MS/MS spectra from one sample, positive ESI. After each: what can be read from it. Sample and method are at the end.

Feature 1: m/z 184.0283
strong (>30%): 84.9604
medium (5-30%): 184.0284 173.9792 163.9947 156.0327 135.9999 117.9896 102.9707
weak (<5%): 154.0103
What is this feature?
Reads as inorganic or metal-containing ion. (p = 0.80).

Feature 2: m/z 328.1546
strong (>30%): 328.1546 [precursor] 58.0660 [C3H8N+]
medium (5-30%): 206.1178 [C12H16NO2+]
weak (<5%): 174.0916 163.0755
What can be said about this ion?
C19H22NO4+; most likely C19H22NO4 as [M]+. No structure assigned. (p = 0.82).

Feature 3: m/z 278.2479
strong (>30%): 278.2470 [precursor] 261.2207 243.2112 [C18H27+ (H2O + NH3 lost)] 135.1168 [C10H15+] 109.1016 [C8H13+] 95.0861 [C7H11+] 81.0705 [C6H9+] 67.0550 [C5H7+]
medium (5-30%): 260.0872 195.0186 173.1329 170.1546 [C10H20NO+] 163.1482 [C12H19+] 156.1380 [C9H18NO+] 149.1323 [C11H17+] 145.1010 [C11H13+] 142.0634 137.1327 [C10H17+] 133.1015 [C10H13+] 123.1169 [C9H15+] 121.1015 [C9H13+] 107.0856 [C8H11+] 93.0705 [C7H9+] 83.0864 [C6H11+] 69.0707 [C5H9+]
What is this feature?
Probably FA 18:3 amide, C18H31NO, as [M+H]+. (p = 0.72).

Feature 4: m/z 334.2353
strong (>30%): 334.2353 [precursor]
weak (<5%): 250.1413 [C12H21NNaO3+ (C6H12 lost)] 234.1468 [C12H21NNaO2+] 220.1314 [C11H19NNaO2+]
Which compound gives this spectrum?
Ion formula probably C18H33NNaO3+. (p = 0.84).

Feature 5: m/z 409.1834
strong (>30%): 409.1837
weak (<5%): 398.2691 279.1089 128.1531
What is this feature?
Ion formula probably C19H30NaO8+. A better scan would help confirm this.

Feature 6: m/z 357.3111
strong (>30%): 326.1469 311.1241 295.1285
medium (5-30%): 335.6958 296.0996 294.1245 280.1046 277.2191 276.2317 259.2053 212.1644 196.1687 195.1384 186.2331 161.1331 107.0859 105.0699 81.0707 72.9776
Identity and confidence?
Small ions: 107.0859 C8H11+, 105.0699 C8H9+.

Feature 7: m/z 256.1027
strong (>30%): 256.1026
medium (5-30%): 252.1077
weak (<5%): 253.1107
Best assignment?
Composition C8H18NO8+; not identified further. A better scan would help confirm this.

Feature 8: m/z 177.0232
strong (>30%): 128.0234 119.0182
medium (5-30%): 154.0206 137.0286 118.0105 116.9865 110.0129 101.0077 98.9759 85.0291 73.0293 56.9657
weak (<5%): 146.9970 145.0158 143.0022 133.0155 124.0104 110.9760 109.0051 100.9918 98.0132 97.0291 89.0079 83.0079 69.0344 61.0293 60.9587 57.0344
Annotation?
Losses from the precursor: C6H6 to 98.9759. Small ions: 85.0291 C4H5O2+.

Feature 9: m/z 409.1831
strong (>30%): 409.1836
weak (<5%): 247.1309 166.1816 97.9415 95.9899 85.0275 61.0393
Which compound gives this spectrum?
Ion formula probably C19H30NaO8+.

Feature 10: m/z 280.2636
strong (>30%): 280.2632 [precursor] 263.2368 [C18H31O+ (NH3 lost)] 245.2262 [C18H29+ (H2O + NH3 lost)] 109.1017 [C8H13+] 95.0861 [C7H11+] 83.0862 [C6H11+] 81.0705 [C6H9+] 69.0705 [C5H9+] 67.0549 [C5H7+] 55.0550 [C4H7+]
medium (5-30%): 189.1629 179.1813 175.1634 175.1480 161.1322 149.1325 [C11H17+] 147.1172 [C11H15+] 135.1173 [C10H15+] 133.1016 [C10H13+] 126.1467 123.1174 [C9H15+] 121.1014 [C9H13+] 119.0859 [C9H11+] 113.0601 111.1173 [C8H15+] 105.0701 [C8H9+] 100.0760 [C5H10NO+] 97.1017 [C7H13+] 97.0653 [C6H9O+] 93.0703 [C7H9+] 91.0544 [C7H7+] 71.0860 [C5H11+] 69.9757 68.0723 61.9154 57.0706 [C4H9+]
What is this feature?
A weak lead: FA 18:2 amide, C18H33NO, [M+H]+. (p = 0.65).

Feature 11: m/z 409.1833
strong (>30%): 409.1837 [precursor]
weak (<5%): 265.7910 247.1316 [C13H20NaO3+] 201.0886 [C11H14NaO2+] 185.0430 [C6H10NaO5+] 91.0018 [C2H3O4+]
Which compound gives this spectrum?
C19H30NaO8+; most likely C19H30O8 as [M+Na]+. No structure assigned. (p = 0.72).
Ranked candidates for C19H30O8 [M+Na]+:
  CC(=O)CCC1C(C)=CC(=O)CC1(C)COC1OC(CO)C(O)C(O)C1O 0.06
  CCC(C)CCc1oc(=O)c(C)c(OC2OC(CO)C(O)C(O)C2O)c1C (in silico) 0.04
  not listed 0.90

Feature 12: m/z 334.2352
strong (>30%): 334.2353 [precursor]
weak (<5%): 250.1427 [C12H21NNaO3+ (C6H12 lost)] 234.1470 [C12H21NNaO2+] 220.1307 [C11H19NNaO2+] 117.0912 [C6H13O2+] 102.0542 [C4H8NO2+]
Annotation?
Ion formula probably C18H33NNaO3+. (p = 0.84).

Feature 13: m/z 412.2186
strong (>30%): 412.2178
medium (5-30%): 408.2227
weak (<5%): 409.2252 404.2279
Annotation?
Composition C17H34NO10+; not identified further. A better scan would help confirm this.

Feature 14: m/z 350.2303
strong (>30%): 350.2304 [precursor] 220.1308 [C11H19NNaO2+]
medium (5-30%): 333.2274 262.1413 [C13H21NNaO3+ (C5H12O lost)]
weak (<5%): 316.2248
Annotation?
C18H33NNaO4+; most likely C18H33NO4 as [M+Na]+. No structure assigned. A better scan would help confirm this. (p = 0.70).

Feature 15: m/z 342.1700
strong (>30%): 342.1701 [precursor] 297.1122 [C18H17O4+ (C2H7N lost)] 265.0860 [C17H13O3+ (C3H11NO lost)] 58.0660 [C3H8N+]
medium (5-30%): 299.1280 [C18H19O4+ (C2H5N lost)] 282.0890 [C17H14O4+•] 237.0913 [C16H13O2+]
weak (<5%): 284.1045 279.1022 222.0676 219.0806 209.0959 191.0858 [C15H11+]
What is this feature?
Composition C20H24NO4+; not identified further. Class: Aporphines. (p = 1.00).
Ranked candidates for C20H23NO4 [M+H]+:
  Magnoflorine, COc1cc2c3c(c1[O-])-c1c(ccc(OC)c1O)CC3[N+](C)(C)CC2 0.30
  not listed 0.70

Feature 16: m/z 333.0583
strong (>30%): 333.0584 [precursor] 199.0369 [C10H8NaO3+] 177.0548 [C10H9O3+ feruloyl acylium] 157.0110 [C4H6NaO5+]
medium (5-30%): 145.0287 [C9H5O2+]
weak (<5%): 117.0342
Annotation?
Likely feruloyl malate, COc1cc(C=CC(=O)OC(CC(=O)O)C(=O)O)ccc1O (C14H14O8, [M+Na]+). Class: Cinnamic acids and derivatives. (p = 0.82).
Ranked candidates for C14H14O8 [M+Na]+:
  feruloyl malate, COc1cc(C=CC(=O)OC(CC(=O)O)C(=O)O)ccc1O 0.82
  not listed 0.18
